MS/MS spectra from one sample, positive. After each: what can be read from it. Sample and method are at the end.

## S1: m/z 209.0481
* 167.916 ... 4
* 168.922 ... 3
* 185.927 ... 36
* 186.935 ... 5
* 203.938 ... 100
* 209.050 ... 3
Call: Reads as inorganic or metal-containing ion. A better scan would help confirm this. RT = 15.4 min

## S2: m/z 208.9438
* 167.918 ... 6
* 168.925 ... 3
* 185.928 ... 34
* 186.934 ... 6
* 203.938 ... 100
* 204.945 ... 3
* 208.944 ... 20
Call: Reads as inorganic or metal-containing ion. RT = 15.5 min

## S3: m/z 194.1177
* 58.066 ... 30 "C3H8N+"
* 58.961 ... 7
* 82.934 ... 6
* 135.044 ... 85 "C8H7O2+ (C3H9N lost)"
* 141.970 ... 16
* 170.973 ... 8
* 194.117 ... 100 "precursor"
Call: Tentatively (4-carboxyphenyl)methyl-trimethylazanium, C[N+](C)(C)Cc1ccc(C(=O)O)cc1 (C11H16NO2, [M]+). RT = 15.5 min.
Chance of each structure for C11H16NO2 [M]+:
- (4-carboxyphenyl)methyl-trimethylazanium, C[N+](C)(C)Cc1ccc(C(=O)O)cc1, p=55%
- (3-carboxyphenyl)methyl-trimethylazanium, C[N+](C)(C)Cc1cccc(C(=O)O)c1, p=6%
- none of these, p=39%

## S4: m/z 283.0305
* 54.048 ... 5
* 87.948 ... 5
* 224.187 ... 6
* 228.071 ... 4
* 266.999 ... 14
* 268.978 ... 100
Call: Reads as inorganic or metal-containing ion. A better scan would help confirm this. RT = 15.5 min

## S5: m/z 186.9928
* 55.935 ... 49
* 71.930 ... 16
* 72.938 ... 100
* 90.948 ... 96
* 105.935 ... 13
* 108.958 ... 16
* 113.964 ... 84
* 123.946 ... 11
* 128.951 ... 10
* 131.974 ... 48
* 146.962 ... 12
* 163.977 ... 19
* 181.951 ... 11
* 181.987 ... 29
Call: Reads as inorganic or metal-containing ion. RT = 15.5 min

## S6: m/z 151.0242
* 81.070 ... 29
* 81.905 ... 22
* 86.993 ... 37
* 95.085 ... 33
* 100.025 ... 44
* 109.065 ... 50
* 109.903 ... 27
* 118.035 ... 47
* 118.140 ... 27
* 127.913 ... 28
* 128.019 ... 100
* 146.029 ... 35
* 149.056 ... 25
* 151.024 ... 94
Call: No confident formula. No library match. RT = 15.5 min

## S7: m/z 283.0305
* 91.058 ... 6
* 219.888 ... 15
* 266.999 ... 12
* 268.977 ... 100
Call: Reads as inorganic or metal-containing ion. RT = 15.4 min

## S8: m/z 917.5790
* 303.349 ... 3
* 465.229 ... 4
* 479.241 ... 10 "C27H33N3O5+•"
* 493.258 ... 5
* 503.239 ... 4
* 537.248 ... 8
* 547.230 ... 4
* 551.265 ... 100 "C33H35N4O4+"
* 552.273 ... 23 "C30H38N3O7+"
* 579.258 ... 5
* 607.251 ... 5
* 639.281 ... 12 "C36H39N4O7+"
* 830.565 ... 6
* 917.576 ... 4 "precursor"
Call: Best ion formula, uncertain: C56H77N4O7+. RT = 15.3 min.
Chance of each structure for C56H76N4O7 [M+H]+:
- C=Cc1c(C)c2cc3nc(c4c5nc(cc6[nH]c(cc1[nH]2)c(C)c6CC)C(C)=C5C(=O)OC4(OC)C(=O)OC)C(CCC(=O)OCC=C(C)CCCC(C)CCCC(C)CCCC(C)C)C3C, p=17%
- C=Cc1c2[nH]c(c1C)C=C1N=C(C(=C(O)C(=O)OC)C3=NC(=CC4=NC(=C2)C(C)=C4CC)C(C)=C3C(=O)OC)C(CCC(=O)OCC=C(C)CCCC(C)CCCC(C)CCCC(C)C)C1C, p=6%
- none of these, p=77%

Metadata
Sample origin: Nodularia sphaerocarpa PCC 7804
MS platform: Q Exactive HF
Extract: solid phase extraction
Setting: shaking flask culture
Material: culture supernatant
Dataset: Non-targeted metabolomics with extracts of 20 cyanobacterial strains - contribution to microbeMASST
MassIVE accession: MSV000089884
